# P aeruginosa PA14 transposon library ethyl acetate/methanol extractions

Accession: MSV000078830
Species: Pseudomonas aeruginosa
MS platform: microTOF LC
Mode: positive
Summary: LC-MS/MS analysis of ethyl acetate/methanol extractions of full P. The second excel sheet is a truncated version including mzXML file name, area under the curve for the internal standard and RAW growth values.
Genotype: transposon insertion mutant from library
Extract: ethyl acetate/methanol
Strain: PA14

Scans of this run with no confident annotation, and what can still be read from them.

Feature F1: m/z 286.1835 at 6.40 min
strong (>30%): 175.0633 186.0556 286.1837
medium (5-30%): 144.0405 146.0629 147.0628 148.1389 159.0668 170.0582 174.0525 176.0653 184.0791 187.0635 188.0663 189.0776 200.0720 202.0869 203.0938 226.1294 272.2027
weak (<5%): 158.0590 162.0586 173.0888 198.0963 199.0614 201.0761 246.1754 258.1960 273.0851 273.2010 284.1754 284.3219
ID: Best ion formula, uncertain: C18H24NO2+. (p = 0.58).
Chance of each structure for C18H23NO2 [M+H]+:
36% 1-hydroxy-2-(non-1-en-1-yl)quinolin-4-one, CCCCCCCC=Cc1cc(=O)c2ccccc2n1O
64% not listed
Peaks:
202.0869 C12H12NO2+ (C6H12 lost)
200.0720 C12H10NO2+ (C6H14 lost)
186.0556 C11H8NO2+
170.0582 C11H8NO+
158.0590 C10H8NO+

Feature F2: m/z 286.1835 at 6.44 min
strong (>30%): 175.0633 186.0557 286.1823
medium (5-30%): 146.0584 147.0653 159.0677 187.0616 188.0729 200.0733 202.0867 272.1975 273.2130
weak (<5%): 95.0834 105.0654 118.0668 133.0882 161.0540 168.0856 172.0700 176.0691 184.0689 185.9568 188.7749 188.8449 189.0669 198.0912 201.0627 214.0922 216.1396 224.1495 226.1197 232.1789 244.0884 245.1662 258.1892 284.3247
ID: Likely calcium adduct ion: CaC15H29NNa+. (p = 0.79)

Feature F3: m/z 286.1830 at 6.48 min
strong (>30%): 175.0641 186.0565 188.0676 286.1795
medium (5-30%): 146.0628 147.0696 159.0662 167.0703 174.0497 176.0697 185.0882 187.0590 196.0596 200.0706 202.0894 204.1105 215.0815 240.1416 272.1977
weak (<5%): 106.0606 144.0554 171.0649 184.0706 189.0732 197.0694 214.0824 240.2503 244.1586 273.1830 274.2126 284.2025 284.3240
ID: Likely calcium adduct ion: CaC15H29NNa+. (p = 0.79)

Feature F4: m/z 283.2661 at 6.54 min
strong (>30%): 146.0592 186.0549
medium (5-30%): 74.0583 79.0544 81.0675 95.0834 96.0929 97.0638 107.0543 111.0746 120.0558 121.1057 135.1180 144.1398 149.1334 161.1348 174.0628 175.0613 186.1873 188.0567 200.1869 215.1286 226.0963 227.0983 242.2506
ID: Best ion formula, uncertain: C18H35O2+. This scan alone may not settle the call. Much of the strong signal is not assigned to this ion.

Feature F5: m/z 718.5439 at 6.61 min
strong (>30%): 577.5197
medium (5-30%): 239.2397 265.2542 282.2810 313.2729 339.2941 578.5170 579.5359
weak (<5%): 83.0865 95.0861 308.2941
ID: C39H77NO8P+; most likely C39H76NO8P as [M+H]+. No structure assigned. Likely class: Glycerophospholipids. This scan alone may not settle the call. (p = 0.83).
Peaks:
579.5359 C37H71O4+
578.5170 C36H68NO4+
577.5197 C37H69O4+
313.2729 C19H37O3+
308.2941 C20H38NO+
282.2810 C18H36NO+
265.2542 C18H33O+
239.2397 C16H31O+
95.0861 C7H11+
83.0865 C6H11+

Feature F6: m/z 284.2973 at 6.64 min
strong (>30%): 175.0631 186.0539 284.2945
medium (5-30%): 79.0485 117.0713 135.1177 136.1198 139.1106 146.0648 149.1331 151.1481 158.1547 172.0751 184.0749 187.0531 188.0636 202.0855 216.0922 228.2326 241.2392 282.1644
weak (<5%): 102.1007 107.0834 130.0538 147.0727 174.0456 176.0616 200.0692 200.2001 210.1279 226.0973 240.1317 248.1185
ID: Best ion formula, uncertain: C18H38NO+. This scan alone may not settle the call. Much of the strong signal is not assigned to this ion.

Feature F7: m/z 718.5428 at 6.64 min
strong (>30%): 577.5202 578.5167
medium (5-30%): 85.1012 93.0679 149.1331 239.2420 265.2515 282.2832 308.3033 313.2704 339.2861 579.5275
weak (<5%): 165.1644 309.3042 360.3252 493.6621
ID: C39H77NO8P+; most likely C39H76NO8P as [M+H]+. No structure assigned. Likely class: Glycerophospholipids. (p = 0.83).
Peaks:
578.5167 C36H68NO4+
577.5202 C37H69O4+
360.3252 C24H42NO+
339.2861 C21H39O3+
313.2704 C19H37O3+
265.2515 C18H33O+
165.1644 C12H21+
149.1331 C11H17+
85.1012 C6H13+

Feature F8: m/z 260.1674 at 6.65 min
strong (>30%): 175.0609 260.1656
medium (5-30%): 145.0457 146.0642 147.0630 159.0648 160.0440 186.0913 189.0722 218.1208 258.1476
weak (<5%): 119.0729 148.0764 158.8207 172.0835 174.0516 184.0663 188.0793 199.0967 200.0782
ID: Best ion formula, uncertain: C16H22NO2+. This scan alone may not settle the call.

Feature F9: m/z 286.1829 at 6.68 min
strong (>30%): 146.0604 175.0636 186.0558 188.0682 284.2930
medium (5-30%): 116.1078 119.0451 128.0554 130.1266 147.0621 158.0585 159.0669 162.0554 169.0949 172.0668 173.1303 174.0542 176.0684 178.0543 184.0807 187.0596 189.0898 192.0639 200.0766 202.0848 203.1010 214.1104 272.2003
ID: Best ion formula, uncertain: C18H24NO2+. (p = 0.60).
Chance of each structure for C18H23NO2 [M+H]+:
15% 1-hydroxy-2-(non-1-en-1-yl)quinolin-4-one, CCCCCCCC=Cc1cc(=O)c2ccccc2n1O
4% 1-hydroxy-2-[(E)-non-2-enyl]quinolin-4-one, CCCCCCC=CCc1cc(=O)c2ccccc2n1O
3% 3-(3-cyclohexylpropyl)-4-hydroxy-1H-quinolin-2-one, O=c1[nH]c2ccccc2c(O)c1CCCC1CCCCC1
78% not listed
Peaks:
202.0848 C12H12NO2+ (C6H12 lost)
189.0898 C12H13O2+ (C6H11N lost)
186.0558 C11H8NO2+
174.0542 C10H8NO2+
162.0554 C9H8NO2+
158.0585 C10H8NO+
146.0604 C9H8NO+
116.1078 C6H14NO+

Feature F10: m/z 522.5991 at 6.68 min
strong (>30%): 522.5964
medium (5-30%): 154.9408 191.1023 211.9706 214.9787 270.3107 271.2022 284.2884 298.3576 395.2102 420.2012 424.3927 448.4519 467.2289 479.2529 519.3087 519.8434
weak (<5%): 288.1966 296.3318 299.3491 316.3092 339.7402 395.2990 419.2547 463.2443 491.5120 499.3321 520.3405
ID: Best ion formula, uncertain: C36H76N+. This scan alone may not settle the call.

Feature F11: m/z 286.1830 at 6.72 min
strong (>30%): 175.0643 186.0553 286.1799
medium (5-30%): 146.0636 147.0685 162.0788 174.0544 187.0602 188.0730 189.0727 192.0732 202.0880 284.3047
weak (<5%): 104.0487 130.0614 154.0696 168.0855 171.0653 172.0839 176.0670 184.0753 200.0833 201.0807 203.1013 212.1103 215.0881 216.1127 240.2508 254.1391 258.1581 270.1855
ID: Likely calcium adduct ion: CaC15H29NNa+. (p = 0.79)

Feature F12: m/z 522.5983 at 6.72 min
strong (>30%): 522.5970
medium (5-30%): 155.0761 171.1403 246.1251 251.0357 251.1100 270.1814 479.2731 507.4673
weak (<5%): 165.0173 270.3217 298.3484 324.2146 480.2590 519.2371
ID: Best ion formula, uncertain: C36H76N+. This scan alone may not settle the call.

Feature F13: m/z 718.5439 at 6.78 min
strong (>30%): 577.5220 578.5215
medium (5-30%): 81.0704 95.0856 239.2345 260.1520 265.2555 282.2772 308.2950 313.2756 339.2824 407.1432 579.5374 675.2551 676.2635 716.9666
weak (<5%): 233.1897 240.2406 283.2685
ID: C39H77NO8P+; most likely C39H76NO8P as [M+H]+. No structure assigned. Likely class: Glycerophospholipids. (p = 0.96).
Peaks:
579.5374 C37H71O4+
578.5215 C33H73NO4P+
577.5220 C37H69O4+
313.2756 C19H37O3+
308.2950 C20H38NO+
282.2772 C18H36NO+
265.2555 C18H33O+
260.1520 C12H22NO5+
239.2345 C16H31O+
233.1897 C16H25O+
95.0856 C7H11+
81.0704 C6H9+

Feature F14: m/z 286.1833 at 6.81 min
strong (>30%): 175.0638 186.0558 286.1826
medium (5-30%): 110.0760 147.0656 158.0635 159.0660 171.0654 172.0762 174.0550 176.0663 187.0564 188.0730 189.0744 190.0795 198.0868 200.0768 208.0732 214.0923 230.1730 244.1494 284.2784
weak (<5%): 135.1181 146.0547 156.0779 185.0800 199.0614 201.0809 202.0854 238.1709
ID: Likely calcium adduct ion: CaC15H29NNa+. (p = 0.79)

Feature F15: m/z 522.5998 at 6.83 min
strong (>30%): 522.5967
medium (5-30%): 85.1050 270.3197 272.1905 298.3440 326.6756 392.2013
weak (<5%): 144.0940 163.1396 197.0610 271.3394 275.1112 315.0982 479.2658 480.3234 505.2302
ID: Composition C36H76N+; not identified further. This scan alone may not settle the call.

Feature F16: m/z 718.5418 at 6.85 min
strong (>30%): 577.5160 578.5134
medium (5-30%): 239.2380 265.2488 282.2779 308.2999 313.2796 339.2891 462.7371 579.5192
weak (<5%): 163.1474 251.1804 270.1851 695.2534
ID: C39H77NO8P+; most likely C39H76NO8P as [M+H]+. No structure assigned. Likely class: Glycerophospholipids. (p = 0.97).
Peaks:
578.5134 C36H68NO4+
577.5160 C37H69O4+
339.2891 C21H39O3+
282.2779 C18H36NO+
251.1804 C19H23+
239.2380 C16H31O+
163.1474 C12H19+
